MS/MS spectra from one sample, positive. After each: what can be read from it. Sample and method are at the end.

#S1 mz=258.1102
data = [(104.1075, 100, "C5H14NO+ loss of C3H7O5P"), (258.1101, 82, "precursor")]
Annotation: Ion formula probably C8H21NO6P+. Observed at 5.0 min.

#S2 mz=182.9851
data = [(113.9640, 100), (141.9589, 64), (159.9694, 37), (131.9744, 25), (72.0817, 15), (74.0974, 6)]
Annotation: Reads as inorganic or metal-containing ion. Observed at 5.1 min.

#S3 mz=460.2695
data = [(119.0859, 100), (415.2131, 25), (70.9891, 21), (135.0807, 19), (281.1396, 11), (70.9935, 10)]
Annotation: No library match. Formula: undetermined. Mass differences fit C2H7N to 415.2131. Small ions: 135.0807 C9H11O+, 119.0859 C9H11+. Observed at 5.1 min.

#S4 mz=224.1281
data = [(224.1285, 100, "precursor"), (165.0550, 10, "C9H9O3+ loss of C3H9N"), (200.9724, 2), (90.1139, 2)]
Annotation: Ion formula probably C12H18NO3+. Observed at 5.2 min.

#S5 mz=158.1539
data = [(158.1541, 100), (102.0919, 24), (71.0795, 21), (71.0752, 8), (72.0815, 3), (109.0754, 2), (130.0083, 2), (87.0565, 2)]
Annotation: Likely formula C9H19NO ([M+H]+, ion C9H20NO+). Observed at 5.2 min.

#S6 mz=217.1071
data = [(217.1066, 100, "precursor"), (173.0811, 79, "C8H13O4+ loss of C2H4O"), (155.0708, 31, "C8H11O3+ loss of C2H6O2"), (111.0448, 15, "C6H7O2+ loss of C4H10O3"), (193.2135, 7), (118.9621, 6), (58.9050, 5), (61.8971, 5)]
Annotation: [M+H]+ of C10H16O5; best candidate, uncertain: Lactone G (AA-DEG), O=C1CCCCC(=O)OCCOCCO1. A better scan would help confirm this. Observed at 5.3 min.
Chance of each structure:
- Lactone G (AA-DEG), O=C1CCCCC(=O)OCCOCCO1 as [M+H]+ (0.63)
- bis(2-hydroxyethyl) hexanedioate, O=C(CCCCC(=O)OCCO)OCCO as [M+H-H2O]+ (0.06)
- 6-[2-(2-hydroxyethoxy)ethoxy]-6-oxohexanoic acid, O=C(O)CCCCC(=O)OCCOCCO as [M+H-H2O]+ (0.05)
- none of these (0.26)

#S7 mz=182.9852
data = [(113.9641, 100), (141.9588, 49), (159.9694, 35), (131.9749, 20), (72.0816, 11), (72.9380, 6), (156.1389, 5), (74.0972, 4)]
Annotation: Reads as inorganic or metal-containing ion. Observed at 5.4 min.

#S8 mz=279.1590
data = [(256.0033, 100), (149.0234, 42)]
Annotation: Composition C16H23O4+; not identified further. Observed at 5.6 min.

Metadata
Acquired on: Q Exactive
Sample: run type: standard; material: lipid standard mix
Dataset: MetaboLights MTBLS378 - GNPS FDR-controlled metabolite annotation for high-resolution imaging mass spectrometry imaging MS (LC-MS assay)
Tags: GNPS Metabolomics MetaboLights
